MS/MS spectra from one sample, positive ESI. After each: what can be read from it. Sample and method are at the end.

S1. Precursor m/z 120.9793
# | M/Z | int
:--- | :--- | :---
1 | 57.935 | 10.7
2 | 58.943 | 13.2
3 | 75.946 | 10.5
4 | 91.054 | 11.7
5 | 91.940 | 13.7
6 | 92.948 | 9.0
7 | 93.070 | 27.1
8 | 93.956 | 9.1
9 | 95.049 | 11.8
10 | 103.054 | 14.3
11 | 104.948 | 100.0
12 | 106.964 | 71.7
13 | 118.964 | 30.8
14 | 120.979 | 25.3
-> Likely inorganic or metal-containing ion. (p = 0.80). Retention time: 23.3 min.

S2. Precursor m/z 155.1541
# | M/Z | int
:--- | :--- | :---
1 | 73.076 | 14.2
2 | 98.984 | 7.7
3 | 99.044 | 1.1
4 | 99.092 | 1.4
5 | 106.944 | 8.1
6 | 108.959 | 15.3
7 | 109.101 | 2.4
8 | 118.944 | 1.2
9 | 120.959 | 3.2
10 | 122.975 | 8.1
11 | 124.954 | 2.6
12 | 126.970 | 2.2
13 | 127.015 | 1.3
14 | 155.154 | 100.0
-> Tentative composition C9H19N2+. This spectrum alone may not be enough to confirm it. Retention time: 23.5 min.

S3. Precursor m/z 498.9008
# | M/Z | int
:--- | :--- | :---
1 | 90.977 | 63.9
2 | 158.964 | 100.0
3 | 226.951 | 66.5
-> Likely salt cluster ion: C7H3O10F6Na6+. (p = 0.96). Retention time: 23.4 min.

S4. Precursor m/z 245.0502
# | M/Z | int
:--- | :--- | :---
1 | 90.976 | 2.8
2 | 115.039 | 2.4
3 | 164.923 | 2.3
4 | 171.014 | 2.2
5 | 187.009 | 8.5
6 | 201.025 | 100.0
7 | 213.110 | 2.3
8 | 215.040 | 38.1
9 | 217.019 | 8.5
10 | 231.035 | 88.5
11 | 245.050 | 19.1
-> Formula candidates: C10H14ClN2OS+ 0.16. Precursor loses CH2O to 215.040. Retention time: 23.4 min.

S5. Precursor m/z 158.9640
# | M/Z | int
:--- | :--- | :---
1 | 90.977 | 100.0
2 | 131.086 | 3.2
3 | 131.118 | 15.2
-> Likely inorganic or metal-containing ion. A better scan would help confirm this. (p = 0.78). Retention time: 23.5 min.

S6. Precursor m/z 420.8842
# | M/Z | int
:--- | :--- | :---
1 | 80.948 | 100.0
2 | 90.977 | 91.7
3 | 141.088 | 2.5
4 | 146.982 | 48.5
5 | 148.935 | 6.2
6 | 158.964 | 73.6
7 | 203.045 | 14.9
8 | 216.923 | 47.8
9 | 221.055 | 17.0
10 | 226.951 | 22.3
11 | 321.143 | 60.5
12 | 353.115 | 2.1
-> Likely inorganic or metal-containing ion. (p = 0.80). Retention time: 23.7 min.

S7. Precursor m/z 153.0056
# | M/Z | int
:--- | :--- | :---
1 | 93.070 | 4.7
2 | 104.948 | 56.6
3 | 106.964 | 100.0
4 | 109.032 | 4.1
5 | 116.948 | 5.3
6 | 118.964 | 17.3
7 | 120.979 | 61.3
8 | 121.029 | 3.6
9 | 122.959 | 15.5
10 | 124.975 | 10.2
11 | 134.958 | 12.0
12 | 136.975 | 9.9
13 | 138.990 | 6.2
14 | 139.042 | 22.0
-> Likely inorganic or metal-containing ion. (p = 0.80). Retention time: 23.6 min.

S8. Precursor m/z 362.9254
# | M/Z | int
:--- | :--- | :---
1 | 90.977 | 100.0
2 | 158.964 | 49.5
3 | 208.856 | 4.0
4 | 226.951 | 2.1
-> Likely salt cluster ion: C5H5O10Na6+. (p = 0.94). Retention time: 23.5 min.

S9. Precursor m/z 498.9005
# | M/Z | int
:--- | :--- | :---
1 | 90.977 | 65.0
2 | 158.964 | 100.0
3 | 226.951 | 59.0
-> Likely salt cluster ion: C7H3O10F6Na6+. (p = 0.96). Retention time: 23.7 min.

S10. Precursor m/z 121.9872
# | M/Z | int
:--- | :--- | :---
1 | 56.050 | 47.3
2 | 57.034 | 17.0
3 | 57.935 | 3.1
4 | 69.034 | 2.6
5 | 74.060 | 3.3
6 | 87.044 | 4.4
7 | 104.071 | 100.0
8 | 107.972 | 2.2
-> Likely inorganic or metal-containing ion. A better scan would help confirm this. (p = 0.78). Retention time: 23.5 min.

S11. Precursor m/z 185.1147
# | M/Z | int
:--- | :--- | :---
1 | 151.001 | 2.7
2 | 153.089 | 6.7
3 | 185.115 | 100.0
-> C8H18NaO3+; most likely C8H18O3 as [M+Na]+. No structure assigned. A better scan would help confirm this. (p = 0.71). Retention time: 23.7 min.
Annotated peaks: m/z 185.115 C8H18NaO3+ precursor; m/z 153.089 C7H14NaO2+ (CH4O lost)

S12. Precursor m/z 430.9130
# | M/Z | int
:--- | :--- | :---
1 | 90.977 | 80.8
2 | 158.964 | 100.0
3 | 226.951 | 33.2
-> Likely salt cluster ion: C6H6O12Na7+. (p = 0.84). Retention time: 23.5 min.

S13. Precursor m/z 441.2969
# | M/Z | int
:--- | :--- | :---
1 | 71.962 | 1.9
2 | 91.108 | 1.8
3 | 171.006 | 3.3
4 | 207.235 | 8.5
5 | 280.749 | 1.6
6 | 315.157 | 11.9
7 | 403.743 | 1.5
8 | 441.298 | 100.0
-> [M+Na]+ of C26H42O4; a weak lead is Diisononyl phthalate, CC(C)CCCCCCOC(=O)c1ccccc1C(=O)OCCCCCCC(C)C or something close to it. Retention time: 23.4 min.

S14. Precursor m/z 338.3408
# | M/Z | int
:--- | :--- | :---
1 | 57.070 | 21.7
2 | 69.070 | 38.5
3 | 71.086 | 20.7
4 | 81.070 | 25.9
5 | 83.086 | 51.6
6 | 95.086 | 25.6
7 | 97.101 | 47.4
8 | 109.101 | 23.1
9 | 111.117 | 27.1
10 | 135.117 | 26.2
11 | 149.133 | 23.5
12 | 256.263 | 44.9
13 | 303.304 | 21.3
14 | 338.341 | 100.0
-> C22H44NO+; most likely C22H43NO as [M+H]+. No structure assigned. (p = 0.76). Retention time: 23.6 min.
Annotated peaks: m/z 338.341 C22H44NO+ precursor; m/z 303.304 C22H39+ (H2O + NH3 lost); m/z 256.263 C16H34NO+ (C6H10 lost); m/z 149.133 C11H17+ (C11H27NO lost); m/z 135.117 C10H15+; m/z 111.117 C8H15+; m/z 109.101 C8H13+; m/z 97.101 C7H13+; m/z 95.086 C7H11+; m/z 83.086 C6H11+; m/z 81.070 C6H9+; m/z 71.086 C5H11+; m/z 69.070 C5H9+; m/z 57.070 C4H9+

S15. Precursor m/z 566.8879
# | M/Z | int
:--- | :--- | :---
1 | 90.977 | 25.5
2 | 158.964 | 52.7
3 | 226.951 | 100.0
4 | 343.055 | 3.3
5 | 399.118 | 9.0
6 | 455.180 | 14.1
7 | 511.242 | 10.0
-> Likely salt cluster ion: C8H8O16Na9+. (p = 0.73). Retention time: 23.6 min.

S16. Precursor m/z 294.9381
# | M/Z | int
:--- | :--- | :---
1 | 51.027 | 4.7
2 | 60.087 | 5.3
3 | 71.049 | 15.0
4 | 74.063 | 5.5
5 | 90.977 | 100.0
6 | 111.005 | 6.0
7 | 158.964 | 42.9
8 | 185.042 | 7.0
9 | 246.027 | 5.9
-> Likely inorganic or metal-containing ion. A better scan would help confirm this. (p = 0.78). Retention time: 23.7 min.

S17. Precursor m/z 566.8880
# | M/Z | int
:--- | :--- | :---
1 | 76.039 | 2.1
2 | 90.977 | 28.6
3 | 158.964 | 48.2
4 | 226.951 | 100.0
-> Likely inorganic or metal-containing ion. (p = 0.80). Retention time: 23.7 min.

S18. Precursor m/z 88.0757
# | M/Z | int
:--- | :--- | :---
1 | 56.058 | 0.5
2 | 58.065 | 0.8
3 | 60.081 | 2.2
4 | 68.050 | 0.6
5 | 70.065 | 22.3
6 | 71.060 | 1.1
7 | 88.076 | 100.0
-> Composition C4H10NO+; not identified further. A better scan would help confirm this. (p = 0.98). Retention time: 23.5 min.
Annotated peaks: m/z 88.076 C4H10NO+ precursor; m/z 70.065 C4H8N+ (H2O lost); m/z 60.081 C3H10N+ (CO lost)

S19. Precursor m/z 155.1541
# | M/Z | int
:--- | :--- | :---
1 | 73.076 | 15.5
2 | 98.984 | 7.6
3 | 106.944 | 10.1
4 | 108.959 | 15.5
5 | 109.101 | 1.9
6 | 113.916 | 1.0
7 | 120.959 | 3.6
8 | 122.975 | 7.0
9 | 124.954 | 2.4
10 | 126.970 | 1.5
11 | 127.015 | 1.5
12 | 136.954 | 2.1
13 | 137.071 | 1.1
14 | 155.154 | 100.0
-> Tentative composition C9H19N2+. This spectrum alone may not be enough to confirm it. Retention time: 23.3 min.

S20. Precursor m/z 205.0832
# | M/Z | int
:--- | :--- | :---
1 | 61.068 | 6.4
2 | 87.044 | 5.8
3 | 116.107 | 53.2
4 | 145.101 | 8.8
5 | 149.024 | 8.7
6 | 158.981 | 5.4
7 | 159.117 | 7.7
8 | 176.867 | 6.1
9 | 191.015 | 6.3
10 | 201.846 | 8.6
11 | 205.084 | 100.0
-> Small ions: 116.107 C6H14NO+, 87.044 C4H7O2+. Retention time: 23.6 min.

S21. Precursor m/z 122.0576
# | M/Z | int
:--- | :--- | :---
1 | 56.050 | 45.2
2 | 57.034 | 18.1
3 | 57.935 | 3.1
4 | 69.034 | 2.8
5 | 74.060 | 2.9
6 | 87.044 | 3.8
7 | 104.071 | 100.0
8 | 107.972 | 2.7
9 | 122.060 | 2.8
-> Tentative composition C7H8NO+. Retention time: 23.4 min.

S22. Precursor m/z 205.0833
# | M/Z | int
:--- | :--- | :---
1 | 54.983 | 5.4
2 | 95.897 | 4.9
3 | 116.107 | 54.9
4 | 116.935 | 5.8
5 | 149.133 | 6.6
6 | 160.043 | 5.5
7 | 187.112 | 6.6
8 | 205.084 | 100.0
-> Small ions: 116.107 C6H14NO+. Retention time: 23.8 min.

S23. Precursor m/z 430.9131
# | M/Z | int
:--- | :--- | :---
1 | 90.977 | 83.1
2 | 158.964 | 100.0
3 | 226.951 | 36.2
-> Likely salt cluster ion: C6H6O12Na7+. (p = 0.84). Retention time: 23.3 min.

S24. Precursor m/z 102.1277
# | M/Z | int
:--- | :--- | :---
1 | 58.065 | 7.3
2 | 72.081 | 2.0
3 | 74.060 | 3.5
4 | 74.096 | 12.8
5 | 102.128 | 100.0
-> [M+H]+ of C6H15N, probably Triethylamine, CCN(CC)CC. Likely class: Organonitrogen compounds. (p = 0.76). Retention time: 23.5 min.
Annotated peaks: m/z 102.128 C6H16N+ precursor; m/z 74.096 C4H12N+ (C2H4 lost); m/z 72.081 C4H10N+ (C2H6 lost); m/z 58.065 C3H8N+ (C3H8 lost)
Chance of each structure for C6H15N [M+H]+: Triethylamine, CCN(CC)CC 0.76; other 0.24

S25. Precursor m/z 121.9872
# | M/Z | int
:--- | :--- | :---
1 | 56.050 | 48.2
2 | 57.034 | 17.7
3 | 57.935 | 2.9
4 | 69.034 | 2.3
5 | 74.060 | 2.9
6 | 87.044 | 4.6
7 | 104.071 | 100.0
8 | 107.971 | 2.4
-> Likely inorganic or metal-containing ion. A better scan would help confirm this. (p = 0.78). Retention time: 23.7 min.

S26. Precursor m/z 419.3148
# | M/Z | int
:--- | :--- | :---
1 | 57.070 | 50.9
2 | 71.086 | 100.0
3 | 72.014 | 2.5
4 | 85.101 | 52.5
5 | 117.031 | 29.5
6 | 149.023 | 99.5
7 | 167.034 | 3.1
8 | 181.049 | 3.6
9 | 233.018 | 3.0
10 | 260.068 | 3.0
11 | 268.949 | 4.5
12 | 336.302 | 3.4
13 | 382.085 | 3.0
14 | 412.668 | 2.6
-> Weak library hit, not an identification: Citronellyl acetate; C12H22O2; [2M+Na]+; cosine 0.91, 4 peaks. Formula candidates: C26H43O4+ 0.52. The first would be C26H42O4 as [M+H]+. If C26H43O4+: fragment formulas: 149.023 C8H5O3+, 85.101 C6H13+, 71.086 C5H11+, 57.070 C4H9+. Retention time: 23.4 min.

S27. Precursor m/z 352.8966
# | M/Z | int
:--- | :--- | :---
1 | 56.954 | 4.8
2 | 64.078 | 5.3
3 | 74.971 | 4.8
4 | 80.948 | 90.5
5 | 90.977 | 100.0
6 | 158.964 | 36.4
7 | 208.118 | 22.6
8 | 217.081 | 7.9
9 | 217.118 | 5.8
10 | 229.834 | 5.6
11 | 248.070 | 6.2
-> Likely inorganic or metal-containing ion. (p = 0.80). Retention time: 23.2 min.

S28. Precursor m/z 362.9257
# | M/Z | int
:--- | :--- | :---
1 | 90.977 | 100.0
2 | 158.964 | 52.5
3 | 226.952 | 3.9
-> Likely salt cluster ion: C5H5O10Na6+. (p = 0.94). Retention time: 23.3 min.

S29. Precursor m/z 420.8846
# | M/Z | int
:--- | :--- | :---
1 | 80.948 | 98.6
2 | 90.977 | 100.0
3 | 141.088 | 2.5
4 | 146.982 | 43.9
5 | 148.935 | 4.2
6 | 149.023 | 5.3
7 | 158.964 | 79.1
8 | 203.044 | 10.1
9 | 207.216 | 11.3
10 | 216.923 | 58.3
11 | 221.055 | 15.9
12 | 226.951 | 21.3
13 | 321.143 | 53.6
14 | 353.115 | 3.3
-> Likely inorganic or metal-containing ion. (p = 0.80). Retention time: 23.6 min.

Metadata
MS platform: Q Exactive HF
Study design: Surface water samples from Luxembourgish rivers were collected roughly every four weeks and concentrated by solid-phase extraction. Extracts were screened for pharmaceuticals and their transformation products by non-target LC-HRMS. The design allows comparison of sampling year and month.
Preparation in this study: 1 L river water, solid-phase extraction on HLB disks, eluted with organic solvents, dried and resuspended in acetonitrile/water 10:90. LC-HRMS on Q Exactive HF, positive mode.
Method: LC-HRMS Q Exactive HF, positive mode
Material: river surface water
Setting: river, Luxembourg monitoring
Extract: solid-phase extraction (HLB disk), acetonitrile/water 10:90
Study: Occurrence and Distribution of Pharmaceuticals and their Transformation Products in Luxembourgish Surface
